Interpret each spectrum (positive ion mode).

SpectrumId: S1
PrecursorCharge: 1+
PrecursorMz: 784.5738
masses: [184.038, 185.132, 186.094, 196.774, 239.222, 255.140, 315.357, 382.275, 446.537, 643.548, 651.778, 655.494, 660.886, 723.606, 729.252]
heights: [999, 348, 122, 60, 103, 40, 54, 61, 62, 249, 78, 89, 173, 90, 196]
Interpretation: Tentative composition C44H81NO8P+. What was isolated is the M+2 isotope of that ion. Eluted at 48.9 min.

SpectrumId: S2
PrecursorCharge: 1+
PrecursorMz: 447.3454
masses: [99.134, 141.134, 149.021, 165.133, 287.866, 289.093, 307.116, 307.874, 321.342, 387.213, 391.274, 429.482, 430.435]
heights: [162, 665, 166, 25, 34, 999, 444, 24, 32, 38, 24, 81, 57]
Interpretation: Tentative composition C28H47O4+. Some main peaks are unassigned, so the spectrum may be mixed. Eluted at 49.0 min.

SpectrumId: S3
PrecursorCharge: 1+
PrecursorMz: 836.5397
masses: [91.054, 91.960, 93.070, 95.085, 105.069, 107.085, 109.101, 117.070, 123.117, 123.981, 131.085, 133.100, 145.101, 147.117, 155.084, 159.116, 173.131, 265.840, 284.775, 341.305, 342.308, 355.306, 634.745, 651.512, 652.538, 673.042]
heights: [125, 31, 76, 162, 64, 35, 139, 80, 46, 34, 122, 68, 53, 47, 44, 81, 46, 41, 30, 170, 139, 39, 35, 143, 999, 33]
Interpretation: The ion is C46H79NO10P+. Eluted at 49.1 min.

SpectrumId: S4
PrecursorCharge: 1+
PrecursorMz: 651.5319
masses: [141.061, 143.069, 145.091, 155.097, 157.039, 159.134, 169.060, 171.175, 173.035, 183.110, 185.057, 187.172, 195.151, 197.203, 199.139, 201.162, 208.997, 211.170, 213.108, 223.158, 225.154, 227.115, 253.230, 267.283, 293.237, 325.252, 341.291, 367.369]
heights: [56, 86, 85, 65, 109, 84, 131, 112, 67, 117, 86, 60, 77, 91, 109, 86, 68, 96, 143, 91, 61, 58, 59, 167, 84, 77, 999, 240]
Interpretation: The ion is C43H71O4+. This scan alone may not settle the call. Some main peaks are unassigned, so the spectrum may be mixed. Eluted at 49.1 min.

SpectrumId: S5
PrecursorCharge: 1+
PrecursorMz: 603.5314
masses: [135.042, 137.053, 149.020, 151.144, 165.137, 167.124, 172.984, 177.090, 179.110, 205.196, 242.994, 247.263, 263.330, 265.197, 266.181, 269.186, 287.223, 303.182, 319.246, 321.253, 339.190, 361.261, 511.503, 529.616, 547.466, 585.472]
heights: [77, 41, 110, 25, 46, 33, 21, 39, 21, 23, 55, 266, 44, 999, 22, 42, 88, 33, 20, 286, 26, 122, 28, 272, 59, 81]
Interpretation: The ion is C39H71O4+. This scan alone may not settle the call. Eluted at 49.2 min.

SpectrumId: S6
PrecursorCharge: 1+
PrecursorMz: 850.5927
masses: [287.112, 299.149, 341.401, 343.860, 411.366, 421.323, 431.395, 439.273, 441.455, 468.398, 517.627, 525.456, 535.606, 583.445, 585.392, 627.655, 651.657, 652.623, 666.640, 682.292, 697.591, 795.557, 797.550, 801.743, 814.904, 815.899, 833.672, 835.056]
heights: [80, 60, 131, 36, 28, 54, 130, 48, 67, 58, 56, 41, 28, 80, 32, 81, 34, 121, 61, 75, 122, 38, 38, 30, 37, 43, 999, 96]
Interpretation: Tentative composition C48H85NO9P+. This scan alone may not settle the call. Some main peaks are unassigned, so the spectrum may be mixed. Eluted at 49.4 min.

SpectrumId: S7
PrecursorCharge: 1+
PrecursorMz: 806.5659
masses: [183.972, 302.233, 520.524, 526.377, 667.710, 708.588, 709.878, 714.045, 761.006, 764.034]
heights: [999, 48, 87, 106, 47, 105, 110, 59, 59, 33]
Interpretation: Tentative composition C46H81NO8P+. Some main peaks are unassigned, so the spectrum may be mixed. Eluted at 49.4 min.

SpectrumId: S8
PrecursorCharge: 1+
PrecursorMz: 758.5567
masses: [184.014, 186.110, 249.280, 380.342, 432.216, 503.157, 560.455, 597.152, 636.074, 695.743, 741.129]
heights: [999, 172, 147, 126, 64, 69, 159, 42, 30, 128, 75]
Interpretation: Tentative composition C42H79NO8P+. What was isolated is the M+2 isotope of that ion. Eluted at 49.5 min.

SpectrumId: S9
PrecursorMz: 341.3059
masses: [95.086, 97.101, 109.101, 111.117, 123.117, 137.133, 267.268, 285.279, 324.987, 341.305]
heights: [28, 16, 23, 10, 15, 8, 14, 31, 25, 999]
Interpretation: Probably MG 18:0, C21H42O4, as [M+H-H2O]+. Eluted at 49.6 min.
Fragment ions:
95.086 C7H11+
97.101 C7H13+
109.101 C8H13+
111.117 C8H15+
123.117 C9H15+
137.133 C10H17+
267.268 C18H35O+
285.279 C18H37O2+
341.305 C21H41O3+ precursor

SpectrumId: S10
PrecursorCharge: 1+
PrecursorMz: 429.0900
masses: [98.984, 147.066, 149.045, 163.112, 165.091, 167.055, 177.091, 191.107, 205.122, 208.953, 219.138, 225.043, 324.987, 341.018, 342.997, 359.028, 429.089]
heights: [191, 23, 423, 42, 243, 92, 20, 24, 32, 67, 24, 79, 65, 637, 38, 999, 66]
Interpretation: Likely siloxane background ion. Eluted at 49.7 min.

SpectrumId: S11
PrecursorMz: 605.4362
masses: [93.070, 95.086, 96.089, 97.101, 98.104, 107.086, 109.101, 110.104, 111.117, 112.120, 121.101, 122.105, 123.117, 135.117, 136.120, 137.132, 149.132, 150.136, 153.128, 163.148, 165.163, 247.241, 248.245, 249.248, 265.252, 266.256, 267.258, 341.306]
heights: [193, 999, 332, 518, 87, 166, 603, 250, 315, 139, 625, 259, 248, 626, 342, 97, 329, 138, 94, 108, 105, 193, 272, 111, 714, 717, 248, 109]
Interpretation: Low-mass fragments fit 165.163 C12H21+, 163.148 C12H19+, 153.128 C10H17O+, 149.132 C11H17+, 135.117 C10H15+, 123.117 C9H15+, 121.101 C9H13+, 111.117 C8H15+, 109.101 C8H13+, 107.086 C8H11+, 97.101 C7H13+, 95.086 C7H11+, 93.070 C7H9+. No confident formula. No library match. Eluted at 49.7 min.

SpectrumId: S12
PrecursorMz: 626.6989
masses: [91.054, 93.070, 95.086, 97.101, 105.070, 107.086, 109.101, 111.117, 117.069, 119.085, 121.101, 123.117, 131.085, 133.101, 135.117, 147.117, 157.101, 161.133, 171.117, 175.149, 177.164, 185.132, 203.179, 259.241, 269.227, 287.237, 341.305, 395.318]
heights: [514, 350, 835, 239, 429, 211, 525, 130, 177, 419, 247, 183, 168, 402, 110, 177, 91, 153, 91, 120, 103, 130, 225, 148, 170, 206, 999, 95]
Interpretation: Low-mass fragments fit 171.117 C13H15+, 161.133 C12H17+, 157.101 C12H13+, 147.117 C11H15+, 135.117 C10H15+, 133.101 C10H13+, 131.085 C10H11+, 123.117 C9H15+, 121.101 C9H13+, 119.085 C9H11+, 117.069 C9H9+, 111.117 C8H15+, 109.101 C8H13+, 107.086 C8H11+, 105.070 C8H9+, 97.101 C7H13+, 95.086 C7H11+, 93.070 C7H9+, 91.054 C7H7+. Commonly read as 91.054 (benzyl or tropylium), though other structures fit. No confident formula. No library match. Eluted at 49.7 min.

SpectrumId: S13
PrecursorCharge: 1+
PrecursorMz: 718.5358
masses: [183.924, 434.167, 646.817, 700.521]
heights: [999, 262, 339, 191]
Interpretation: Tentative composition C39H77NO8P+. Eluted at 49.9 min.

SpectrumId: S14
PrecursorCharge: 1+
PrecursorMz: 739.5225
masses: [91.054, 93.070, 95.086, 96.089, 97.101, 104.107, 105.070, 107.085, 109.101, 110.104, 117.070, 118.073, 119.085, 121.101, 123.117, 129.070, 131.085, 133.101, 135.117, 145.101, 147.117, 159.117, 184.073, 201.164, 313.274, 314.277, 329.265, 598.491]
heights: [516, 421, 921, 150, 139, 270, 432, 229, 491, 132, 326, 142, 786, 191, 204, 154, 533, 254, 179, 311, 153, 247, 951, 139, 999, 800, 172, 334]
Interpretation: Low-mass fragments fit 159.117 C12H15+, 147.117 C11H15+, 145.101 C11H13+, 135.117 C10H15+, 133.101 C10H13+, 131.085 C10H11+, 129.070 C10H9+, 123.117 C9H15+, 121.101 C9H13+, 119.085 C9H11+, 117.070 C9H9+, 109.101 C8H13+, 107.085 C8H11+, 105.070 C8H9+, 104.107 C5H14NO+, 97.101 C7H13+, 95.086 C7H11+, 93.070 C7H9+, 91.054 C7H7+. Commonly read as 104.107 (choline), 91.054 (benzyl or tropylium), though other structures fit. Candidate ion formulas, none certain: C44H71N2O7+, score 0.16. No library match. Eluted at 49.9 min.

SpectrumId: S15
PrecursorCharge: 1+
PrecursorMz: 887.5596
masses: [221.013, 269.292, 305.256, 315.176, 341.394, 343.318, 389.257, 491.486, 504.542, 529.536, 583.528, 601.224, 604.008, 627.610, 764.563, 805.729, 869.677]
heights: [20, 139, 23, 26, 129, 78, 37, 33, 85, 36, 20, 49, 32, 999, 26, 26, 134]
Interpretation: Probably PI 38:4, C47H83O13P, as [M+H]+. This scan alone may not settle the call. Eluted at 49.9 min.
Fragment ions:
627.610 C43H79O2+

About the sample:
Source: Mus musculus
Acquired on: LTQ Orbitrap Velos
Time: 2 days
Extract: MPLEx chloroform/methanol, lipid phase
Material: brain cortex
Method: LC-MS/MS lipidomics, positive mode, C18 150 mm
Strain: C57BL/6J
Treatment: West Nile virus E218A mutant
Data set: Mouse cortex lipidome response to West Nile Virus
